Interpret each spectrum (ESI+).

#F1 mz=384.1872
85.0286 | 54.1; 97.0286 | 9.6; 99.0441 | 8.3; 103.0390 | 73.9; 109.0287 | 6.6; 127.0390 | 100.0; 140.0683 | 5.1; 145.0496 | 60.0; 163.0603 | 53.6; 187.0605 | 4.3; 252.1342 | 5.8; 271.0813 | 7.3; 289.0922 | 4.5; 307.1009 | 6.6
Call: Ion C15H30NO10+, likely [M+NH4]+ of C15H26O10; structure open. Class: Saccharolipids. This scan alone may not settle the call. (p = 0.90). It comes off at 105 s.
Annotated peaks: 85.0286 C4H5O2+; 97.0286 C5H5O2+; 99.0441 C5H7O2+; 103.0390 C4H7O3+; 109.0287 C6H5O2+; 127.0390 C6H7O3+; 145.0496 C6H9O4+; 163.0603 C6H11O5+; 187.0605 C8H11O5+ loss of C7H19NO5; 271.0813 C12H15O7+ loss of C3H15NO3; 289.0922 C12H17O8+ loss of C3H13NO2; 307.1009 C12H19O9+ loss of C3H11NO
Ranked candidates for C15H26O10 [M+NH4]+: CC(C)OC1OC(COC(=O)CC(C)(O)CC(=O)O)C(O)C(O)C1O: 0.18; CC(C)OC1OC(CO)C(OC(=O)CC(C)(O)CC(=O)O)C(O)C1O: 0.10; none of these: 0.72

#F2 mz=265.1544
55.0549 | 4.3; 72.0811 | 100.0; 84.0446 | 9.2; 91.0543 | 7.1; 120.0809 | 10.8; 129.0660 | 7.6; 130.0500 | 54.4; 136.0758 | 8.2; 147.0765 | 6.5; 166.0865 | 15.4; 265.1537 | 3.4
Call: [M+H]+ of C14H20N2O3; probably Valylphenylalanine, CC(C)C(N)C(=O)NC(Cc1ccccc1)C(=O)O or a near isomer. Class: Carboxylic acids and derivatives. (p = 0.72). It comes off at 107 s.
Annotated peaks: 55.0549 C4H7+; 72.0811 C4H10N+ loss of C10H11NO3; 84.0446 C4H6NO+ loss of C10H15NO2; 91.0543 C7H7+ loss of C7H14N2O3; 120.0809 C8H10N+ loss of C6H11NO3; 129.0660 C5H9N2O2+ loss of C9H12O; 130.0500 C5H8NO3+ loss of C9H13N; 136.0758 C8H10NO+ loss of C6H11NO2; 147.0765 C5H11N2O3+ loss of C9H10; 166.0865 C9H12NO2+ loss of C5H9NO; 265.1537 C14H21N2O3+ (precursor)
Ranked candidates for C14H20N2O3 [M+H]+: Valylphenylalanine, CC(C)C(N)C(=O)NC(Cc1ccccc1)C(=O)O: 0.72; none of these: 0.28

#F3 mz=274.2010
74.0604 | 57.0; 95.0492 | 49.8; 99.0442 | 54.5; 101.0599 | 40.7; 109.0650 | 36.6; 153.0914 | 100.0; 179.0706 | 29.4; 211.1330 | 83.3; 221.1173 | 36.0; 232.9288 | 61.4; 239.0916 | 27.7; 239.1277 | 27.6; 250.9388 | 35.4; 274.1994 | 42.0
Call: Composition C14H28NO4+; not identified further. This scan alone may not settle the call. (p = 0.94). It comes off at 110 s.
Annotated peaks: 95.0492 C6H7O+ loss of C8H21NO3; 99.0442 C5H7O2+ loss of C9H21NO2; 101.0599 C5H9O2+ loss of C9H19NO2; 109.0650 C7H9O+ loss of C7H19NO3; 211.1330 C12H19O3+ loss of C2H9NO; 274.1994 C14H28NO4+ (precursor)

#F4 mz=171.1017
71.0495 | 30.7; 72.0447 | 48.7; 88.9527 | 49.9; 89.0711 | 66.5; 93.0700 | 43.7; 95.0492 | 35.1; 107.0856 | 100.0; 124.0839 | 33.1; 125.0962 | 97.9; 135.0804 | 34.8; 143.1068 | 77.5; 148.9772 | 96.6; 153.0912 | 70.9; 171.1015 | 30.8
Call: Ion C9H15O3+, likely [M+H]+ of C9H14O3; structure open. (p = 0.86). It comes off at 111 s.
Annotated peaks: 71.0495 C4H7O+ loss of C5H8O2; 93.0700 C7H9+ loss of C2H6O3; 95.0492 C6H7O+ loss of C3H8O2; 107.0856 C8H11+ loss of CH2O2 + H2O; 135.0804 C9H11O+ loss of 2 H2O; 143.1068 C8H15O2+ loss of CO; 153.0912 C9H13O2+ loss of H2O; 171.1015 C9H15O3+ (precursor)

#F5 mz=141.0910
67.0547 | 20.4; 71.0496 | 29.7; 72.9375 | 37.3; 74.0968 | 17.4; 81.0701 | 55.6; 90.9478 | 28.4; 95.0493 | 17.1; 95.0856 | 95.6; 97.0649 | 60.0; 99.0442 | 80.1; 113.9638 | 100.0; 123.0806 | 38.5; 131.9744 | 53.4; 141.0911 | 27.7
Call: Composition C8H13O2+; not identified further. (p = 0.99). It comes off at 112 s.
Annotated peaks: 67.0547 C5H7+ loss of C3H6O2; 71.0496 C4H7O+ loss of C4H6O; 81.0701 C6H9+ loss of C2H4O2; 95.0493 C6H7O+ loss of C2H6O; 95.0856 C7H11+ loss of CH2O2; 97.0649 C6H9O+ loss of C2H4O; 99.0442 C5H7O2+ loss of C3H6; 141.0911 C8H13O2+ (precursor)

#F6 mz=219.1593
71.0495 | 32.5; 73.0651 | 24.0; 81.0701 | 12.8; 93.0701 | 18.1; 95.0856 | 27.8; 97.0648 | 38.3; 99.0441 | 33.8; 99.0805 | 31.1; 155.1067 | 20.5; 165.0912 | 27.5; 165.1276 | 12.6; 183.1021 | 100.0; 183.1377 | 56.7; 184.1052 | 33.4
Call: Ion C11H23O4+, likely [M+H]+ of C11H22O4; structure open. (p = 0.95). It comes off at 114 s.
Annotated peaks: 71.0495 C4H7O+ loss of C7H16O3; 73.0651 C4H9O+ loss of C7H14O3; 81.0701 C6H9+ loss of C5H14O4; 93.0701 C7H9+ loss of C4H14O4; 95.0856 C7H11+ loss of C4H12O4; 97.0648 C6H9O+ loss of C5H14O3; 99.0441 C5H7O2+ loss of C6H16O2; 99.0805 C6H11O+ loss of C5H12O3; 155.1067 C9H15O2+ loss of C2H8O2; 165.1276 C11H17O+ loss of 3 H2O; 183.1377 C11H19O2+ loss of 2 H2O

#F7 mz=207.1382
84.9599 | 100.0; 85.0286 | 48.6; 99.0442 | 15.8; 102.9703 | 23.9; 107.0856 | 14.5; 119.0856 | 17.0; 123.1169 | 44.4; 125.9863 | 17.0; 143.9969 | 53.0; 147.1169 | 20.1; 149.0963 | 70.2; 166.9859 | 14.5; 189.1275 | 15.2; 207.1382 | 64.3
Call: Composition C13H19O2+; not identified further. May be an in-source fragment. (p = 1.00). It comes off at 114 s.
Annotated peaks: 85.0286 C4H5O2+ loss of C9H14; 99.0442 C5H7O2+ loss of C8H12; 107.0856 C8H11+ loss of C5H8O2; 119.0856 C9H11+ loss of C4H8O2; 123.1169 C9H15+ loss of C4H4O2; 147.1169 C11H15+ loss of C2H4O2; 149.0963 C10H13O+ loss of C3H6O; 189.1275 C13H17O+ loss of H2O; 207.1382 C13H19O2+ (precursor)

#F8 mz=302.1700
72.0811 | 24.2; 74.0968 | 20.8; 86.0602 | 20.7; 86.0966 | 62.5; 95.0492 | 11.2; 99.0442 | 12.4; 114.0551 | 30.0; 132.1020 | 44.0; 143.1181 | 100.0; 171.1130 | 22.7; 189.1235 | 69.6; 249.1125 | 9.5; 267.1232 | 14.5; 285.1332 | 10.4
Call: Ion C13H24N3O5+, likely [M+H]+ of C13H23N3O5; structure open. (p = 0.73). It comes off at 114 s.
Annotated peaks: 72.0811 C4H10N+; 74.0968 C4H12N+; 86.0602 C4H8NO+; 86.0966 C5H12N+; 95.0492 C6H7O+; 99.0442 C5H7O2+; 114.0551 C5H8NO2+ loss of C8H16N2O3; 132.1020 C6H14NO2+ loss of C7H10N2O3; 143.1181 C7H15N2O+ loss of C6H9NO4; 171.1130 C8H15N2O2+ loss of C5H9NO3; 189.1235 C8H17N2O3+ loss of C5H7NO2

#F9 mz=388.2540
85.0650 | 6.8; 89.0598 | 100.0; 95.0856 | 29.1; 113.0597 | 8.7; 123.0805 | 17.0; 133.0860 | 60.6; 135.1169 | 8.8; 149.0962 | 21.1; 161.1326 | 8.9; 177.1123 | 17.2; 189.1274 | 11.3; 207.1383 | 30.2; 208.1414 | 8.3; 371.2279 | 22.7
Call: Likely Octaethylene glycol, OCCOCCOCCOCCOCCOCCOCCOCCO (C16H34O9, [M+NH4]+). (p = 0.83). It comes off at 115 s.
Annotated peaks: 85.0650 C5H9O+; 89.0598 C4H9O2+ from *CCOCCO; 95.0856 C7H11+; 113.0597 C6H9O2+; 135.1169 C10H15+; 149.0962 C10H13O+; 161.1326 C12H17+; 177.1123 C8H17O4+ from *CCOCCOCCOCCO; 189.1274 C13H17O+ loss of C3H21NO8; 207.1383 C13H19O2+ loss of C3H19NO7; 371.2279 C16H35O9+ loss of NH3
Ranked candidates for C16H34O9 [M+NH4]+: Octaethylene glycol, OCCOCCOCCOCCOCCOCCOCCOCCO: 0.83; none of these: 0.17

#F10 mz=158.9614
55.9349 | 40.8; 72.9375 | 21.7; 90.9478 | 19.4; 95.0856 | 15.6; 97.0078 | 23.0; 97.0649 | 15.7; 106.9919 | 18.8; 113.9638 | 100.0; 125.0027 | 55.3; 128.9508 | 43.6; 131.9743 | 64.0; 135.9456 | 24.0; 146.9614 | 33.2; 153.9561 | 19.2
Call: Reads as inorganic or metal-containing ion. (p = 0.80). It comes off at 115 s.

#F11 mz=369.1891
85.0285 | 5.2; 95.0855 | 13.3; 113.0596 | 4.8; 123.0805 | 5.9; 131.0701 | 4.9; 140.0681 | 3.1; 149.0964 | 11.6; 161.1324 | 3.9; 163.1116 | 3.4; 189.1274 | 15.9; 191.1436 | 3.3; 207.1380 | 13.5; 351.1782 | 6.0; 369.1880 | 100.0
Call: Precursor loses H2O to 351.1782, C6H10O5 to 207.1380, C6H12O6 to 189.1274. Ranked ion formulas (unconfirmed): C19H29O7+ (90% of fragment height); C17H30NaO7+ (96% of fragment height). Assuming C19H29O7+: peaks explained: 207.1380 C13H19O2+, 191.1436 C13H19O+, 189.1274 C13H17O+, 163.1116 C11H15O+, 161.1324 C12H17+, 149.0964 C10H13O+, 131.0701 C6H11O3+, 113.0596 C6H9O2+, 95.0855 C7H11+, 85.0285 C4H5O2+. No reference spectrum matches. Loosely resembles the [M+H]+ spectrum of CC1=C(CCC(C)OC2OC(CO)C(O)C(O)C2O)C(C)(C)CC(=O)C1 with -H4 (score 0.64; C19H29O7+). It comes off at 116 s.

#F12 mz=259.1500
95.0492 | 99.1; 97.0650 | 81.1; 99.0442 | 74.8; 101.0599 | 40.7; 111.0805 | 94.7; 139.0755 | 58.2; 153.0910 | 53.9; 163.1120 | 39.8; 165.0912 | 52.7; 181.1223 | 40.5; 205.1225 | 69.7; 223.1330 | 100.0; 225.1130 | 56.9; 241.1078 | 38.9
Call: Formula: undetermined. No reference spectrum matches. It comes off at 116 s.

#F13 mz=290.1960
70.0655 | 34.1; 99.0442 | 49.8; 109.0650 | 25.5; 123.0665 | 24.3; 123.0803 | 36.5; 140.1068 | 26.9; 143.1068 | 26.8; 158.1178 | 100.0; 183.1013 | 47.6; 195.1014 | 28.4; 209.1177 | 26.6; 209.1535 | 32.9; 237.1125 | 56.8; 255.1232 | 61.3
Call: Ion formula probably C14H28NO5+. This scan alone may not settle the call. (p = 0.75). It comes off at 116 s.
Annotated peaks: 70.0655 C4H8N+; 99.0442 C5H7O2+ loss of C9H21NO3; 109.0650 C7H9O+ loss of C7H19NO4; 140.1068 C8H14NO+ loss of C6H14O4; 143.1068 C8H15O2+ loss of C6H13NO3; 158.1178 C8H16NO2+ loss of C6H12O3; 195.1014 C11H15O3+ loss of C3H13NO2; 209.1177 C12H17O3+ loss of C2H11NO2; 209.1535 C13H21O2+ loss of CH7NO3

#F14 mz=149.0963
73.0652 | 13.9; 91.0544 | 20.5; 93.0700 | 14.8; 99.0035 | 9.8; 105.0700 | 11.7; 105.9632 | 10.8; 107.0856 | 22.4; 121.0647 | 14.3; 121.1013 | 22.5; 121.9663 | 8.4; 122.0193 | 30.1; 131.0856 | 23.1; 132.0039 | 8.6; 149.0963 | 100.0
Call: Composition C10H13O+; not identified further. (p = 1.00). It comes off at 117 s.
Annotated peaks: 73.0652 C4H9O+ loss of C6H4; 91.0544 C7H7+ loss of C3H6O; 93.0700 C7H9+ loss of C3H4O; 105.0700 C8H9+ loss of C2H4O; 107.0856 C8H11+ loss of C2H2O; 121.0647 C8H9O+ loss of C2H4; 131.0856 C10H11+ loss of H2O; 149.0963 C10H13O+ (precursor)

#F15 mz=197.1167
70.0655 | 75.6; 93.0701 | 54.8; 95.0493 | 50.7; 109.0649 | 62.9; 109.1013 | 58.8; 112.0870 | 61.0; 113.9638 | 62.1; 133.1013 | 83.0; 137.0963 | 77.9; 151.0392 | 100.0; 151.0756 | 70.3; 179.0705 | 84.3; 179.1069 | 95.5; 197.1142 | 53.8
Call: Precursor loses H2O to 179.1069, C2H6O to 151.0756, C2H4O2 to 137.0963. Small ions: 109.1013 C8H13+, 93.0701 C7H9+. Formula: undetermined. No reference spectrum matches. It comes off at 117 s.

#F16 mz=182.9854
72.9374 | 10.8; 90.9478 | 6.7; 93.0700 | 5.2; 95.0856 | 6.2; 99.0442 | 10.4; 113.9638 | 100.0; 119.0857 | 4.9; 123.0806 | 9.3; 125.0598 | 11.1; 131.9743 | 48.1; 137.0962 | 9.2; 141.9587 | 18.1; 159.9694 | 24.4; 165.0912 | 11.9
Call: Reads as iron adduct ion (FeC5H7N2O2+). This scan alone may not settle the call. (p = 0.92). It comes off at 119 s.

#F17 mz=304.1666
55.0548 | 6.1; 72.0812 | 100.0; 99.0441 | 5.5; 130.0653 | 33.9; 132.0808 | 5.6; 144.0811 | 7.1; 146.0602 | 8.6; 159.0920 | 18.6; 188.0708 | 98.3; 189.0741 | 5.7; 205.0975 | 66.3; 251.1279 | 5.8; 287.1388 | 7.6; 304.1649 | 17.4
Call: Ion formula probably C16H22N3O3+. This scan alone may not settle the call. (p = 0.69). It comes off at 119 s.
Annotated peaks: 55.0548 C4H7+; 72.0812 C4H10N+; 99.0441 C5H7O2+; 130.0653 C9H8N+ loss of C7H14N2O3; 132.0808 C9H10N+ loss of C7H12N2O3; 144.0811 C10H10N+ loss of C6H12N2O3; 146.0602 C9H8NO+ loss of C7H14N2O2; 159.0920 C10H11N2+ loss of C6H11NO3; 188.0708 C11H10NO2+ loss of C5H12N2O; 205.0975 C11H13N2O2+ loss of C5H9NO; 287.1388 C16H19N2O3+ loss of NH3; 304.1649 C16H22N3O3+ (precursor)

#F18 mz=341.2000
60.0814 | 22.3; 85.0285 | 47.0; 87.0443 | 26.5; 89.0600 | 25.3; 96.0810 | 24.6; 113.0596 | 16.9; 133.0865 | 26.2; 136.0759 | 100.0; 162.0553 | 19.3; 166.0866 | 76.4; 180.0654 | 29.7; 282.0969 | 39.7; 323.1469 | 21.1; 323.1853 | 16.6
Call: Small ions: 96.0810 C6H10N+, 89.0600 C4H9O2+, 87.0443 C4H7O2+, 85.0285 C4H5O2+, 60.0814 C3H10N+. Formula: undetermined. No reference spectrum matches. It comes off at 120 s.

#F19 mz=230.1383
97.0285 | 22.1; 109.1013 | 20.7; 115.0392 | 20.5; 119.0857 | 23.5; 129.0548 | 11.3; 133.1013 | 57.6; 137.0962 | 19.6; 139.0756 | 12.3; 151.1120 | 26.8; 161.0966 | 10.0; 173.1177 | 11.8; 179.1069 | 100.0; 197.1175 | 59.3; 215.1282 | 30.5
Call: Ion formula probably C11H20NO4+. (p = 0.85). It comes off at 120 s.
Annotated peaks: 97.0285 C5H5O2+ loss of C6H15NO2; 109.1013 C8H13+ loss of C3H7NO4; 115.0392 C5H7O3+ loss of C6H13NO; 119.0857 C9H11+ loss of C2H9NO4; 129.0548 C6H9O3+ loss of C5H11NO; 137.0962 C9H13O+ loss of C2H7NO3; 139.0756 C8H11O2+ loss of C3H9NO2; 151.1120 C10H15O+ loss of CH5NO3; 173.1177 C9H17O3+ loss of C2H3NO

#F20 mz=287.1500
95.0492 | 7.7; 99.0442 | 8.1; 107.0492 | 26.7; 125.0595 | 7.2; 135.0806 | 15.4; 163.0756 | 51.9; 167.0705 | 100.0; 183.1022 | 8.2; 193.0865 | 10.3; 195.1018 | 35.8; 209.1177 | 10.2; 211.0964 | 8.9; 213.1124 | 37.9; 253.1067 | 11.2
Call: Ion C14H23O6+, likely [M+H]+ of C14H22O6; structure open. (p = 0.83). It comes off at 120 s.
Annotated peaks: 95.0492 C6H7O+ loss of C8H16O5; 99.0442 C5H7O2+ loss of C9H16O4; 107.0492 C7H7O+ loss of C7H16O5; 125.0595 C7H9O2+ loss of C7H14O4; 135.0806 C9H11O+ loss of C5H12O5; 167.0705 C9H11O3+ loss of C5H12O3; 183.1022 C10H15O3+ loss of C4H8O3; 193.0865 C11H13O3+ loss of C3H10O3; 195.1018 C11H15O3+ loss of C3H8O3; 209.1177 C12H17O3+ loss of C2H6O3; 211.0964 C11H15O4+ loss of C3H8O2; 213.1124 C11H17O4+ loss of C3H6O2; 253.1067 C13H17O5+ loss of CH6O
Ranked candidates for C14H22O6 [M+H]+: COc1cc(CCCO)cc(OC)c1OC(CO)CO: 0.13; none of these: 0.87

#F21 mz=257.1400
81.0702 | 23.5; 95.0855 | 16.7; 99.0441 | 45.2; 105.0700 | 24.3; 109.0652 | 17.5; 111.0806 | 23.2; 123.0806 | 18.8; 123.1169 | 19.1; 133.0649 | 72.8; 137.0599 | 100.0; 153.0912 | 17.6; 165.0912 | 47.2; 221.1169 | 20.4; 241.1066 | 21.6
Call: Ion C13H21O5+, likely [M+H]+ of C13H20O5; structure open. (p = 0.82). It comes off at 121 s.
Annotated peaks: 81.0702 C6H9+ loss of C7H12O5; 95.0855 C7H11+ loss of C6H10O5; 99.0441 C5H7O2+ loss of C8H14O3; 105.0700 C8H9+ loss of C5H12O5; 109.0652 C7H9O+ loss of C6H12O4; 111.0806 C7H11O+ loss of C6H10O4; 123.1169 C9H15+ loss of C4H6O5; 133.0649 C9H9O+ loss of C4H12O4; 137.0599 C8H9O2+ loss of C5H12O3; 153.0912 C9H13O2+ loss of C4H8O3; 165.0912 C10H13O2+ loss of C3H8O3; 221.1169 C13H17O3+ loss of 2 H2O; 241.1066 C12H17O5+ loss of CH4

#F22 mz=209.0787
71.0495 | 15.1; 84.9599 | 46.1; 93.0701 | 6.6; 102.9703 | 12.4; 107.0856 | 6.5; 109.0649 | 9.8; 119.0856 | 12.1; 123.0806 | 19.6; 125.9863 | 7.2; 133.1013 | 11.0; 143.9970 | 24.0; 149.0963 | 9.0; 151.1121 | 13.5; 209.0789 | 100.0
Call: Ion formula probably C9H14NaO4+. It comes off at 122 s.

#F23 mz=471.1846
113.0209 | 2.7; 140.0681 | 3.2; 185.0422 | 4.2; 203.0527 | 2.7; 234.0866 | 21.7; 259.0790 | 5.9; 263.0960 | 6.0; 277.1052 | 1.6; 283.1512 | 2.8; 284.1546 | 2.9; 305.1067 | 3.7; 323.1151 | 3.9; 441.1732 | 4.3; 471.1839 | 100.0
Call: Ion C20H32NaO11+, likely [M+Na]+ of C20H32O11; structure open. This scan alone may not settle the call. (p = 0.90). It comes off at 123 s.
Annotated peaks: 113.0209 C3H6NaO3+; 185.0422 C6H10NaO5+; 203.0527 C6H12NaO6+; 234.0866 C11H15NaO4+•; 259.0790 C9H16NaO7+; 277.1052 C13H18NaO5+ loss of C7H14O6; 283.1512 C13H24NaO5+ loss of C7H8O6; 305.1067 C9H21O11+ loss of C11H11Na; 441.1732 C19H30NaO10+ loss of CH2O; 471.1839 C20H32NaO11+ (precursor)
Ranked candidates for C20H32O11 [M+Na]+: COc1cc(CCCO)cc(OC)c1OC(CO)COC1OC(CO)C(O)C(O)C1O (in silico): 0.10; COc1cc(OC(CO)COC2OC(CO)C(O)C(O)C2O)c(OC)cc1CCCO: 0.08; none of these: 0.82

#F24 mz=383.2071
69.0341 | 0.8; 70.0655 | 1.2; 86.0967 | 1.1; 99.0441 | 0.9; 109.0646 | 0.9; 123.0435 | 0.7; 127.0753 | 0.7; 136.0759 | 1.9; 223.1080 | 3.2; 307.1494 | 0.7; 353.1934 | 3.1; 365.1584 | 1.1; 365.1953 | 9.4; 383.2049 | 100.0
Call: Precursor loses H2O to 365.1953. Small ions: 86.0967 C5H12N+, 70.0655 C4H8N+, 69.0341 C4H5O+. Formula: undetermined. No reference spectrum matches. It comes off at 123 s.

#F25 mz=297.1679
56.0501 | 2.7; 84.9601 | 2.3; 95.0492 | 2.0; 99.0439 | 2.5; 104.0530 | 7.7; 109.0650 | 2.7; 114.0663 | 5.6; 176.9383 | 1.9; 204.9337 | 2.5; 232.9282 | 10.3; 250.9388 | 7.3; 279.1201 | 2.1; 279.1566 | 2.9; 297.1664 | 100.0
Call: Precursor loses H2O to 279.1566. Small ions: 56.0501 C3H6N+. Formula: undetermined. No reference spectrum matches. It comes off at 124 s.

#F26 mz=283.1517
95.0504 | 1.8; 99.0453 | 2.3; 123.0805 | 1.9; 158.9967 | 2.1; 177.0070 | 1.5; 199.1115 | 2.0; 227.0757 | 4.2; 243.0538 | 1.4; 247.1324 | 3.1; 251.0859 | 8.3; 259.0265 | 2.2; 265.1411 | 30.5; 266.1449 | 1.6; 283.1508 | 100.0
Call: Ion formula probably C13H24NaO5+. This scan alone may not settle the call. (p = 0.79). It comes off at 124 s.
Annotated peaks: 265.1411 C13H22NaO4+ loss of H2O; 283.1508 C13H24NaO5+ (precursor)

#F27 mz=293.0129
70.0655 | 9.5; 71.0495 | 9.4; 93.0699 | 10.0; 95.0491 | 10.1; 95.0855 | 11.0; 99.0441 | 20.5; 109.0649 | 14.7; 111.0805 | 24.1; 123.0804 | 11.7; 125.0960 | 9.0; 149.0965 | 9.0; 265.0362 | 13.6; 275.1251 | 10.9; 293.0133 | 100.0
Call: Composition C9H10N4NaO2S2+; not identified further. This ion alone may not settle the call. It comes off at 124 s.

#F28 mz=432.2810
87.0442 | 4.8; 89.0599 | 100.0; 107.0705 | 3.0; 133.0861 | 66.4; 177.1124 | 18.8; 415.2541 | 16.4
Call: Likely Nonaethylene glycol, OCCOCCOCCOCCOCCOCCOCCOCCOCCO (C18H38O10, [M+NH4]+). Class: Organooxygen compounds. (p = 0.88). It comes off at 126 s.
Annotated peaks: 87.0442 C4H7O2+; 89.0599 C4H9O2+ from *CCOCCO; 177.1124 C8H17O4+ from *CCOCCOCCOCCO; 415.2541 C18H39O10+ loss of NH3
Ranked candidates for C18H38O10 [M+NH4]+: Nonaethylene glycol, OCCOCCOCCOCCOCCOCCOCCOCCOCCO: 0.88; none of these: 0.12

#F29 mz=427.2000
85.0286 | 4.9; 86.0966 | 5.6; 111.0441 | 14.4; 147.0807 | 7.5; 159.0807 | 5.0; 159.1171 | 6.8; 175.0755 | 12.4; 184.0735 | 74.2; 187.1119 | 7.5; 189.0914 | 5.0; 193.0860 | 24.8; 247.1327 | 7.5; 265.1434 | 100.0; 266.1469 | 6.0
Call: Reads as calcium adduct ion (CaC18H33N3O6+). (p = 0.51). It comes off at 126 s.

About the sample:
Species: Homo sapiens
MS platform: Q Exactive
Preparation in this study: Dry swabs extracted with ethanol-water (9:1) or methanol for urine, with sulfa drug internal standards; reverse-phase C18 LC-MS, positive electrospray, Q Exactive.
Run details: material: vagina; method: C18 positive ESI, Q Exactive; clinical group: healthy; extract: ethanol-water (9:1)
Data set: Amerindians UrbanizationGradient
Keywords: feces, urine, skin, urban
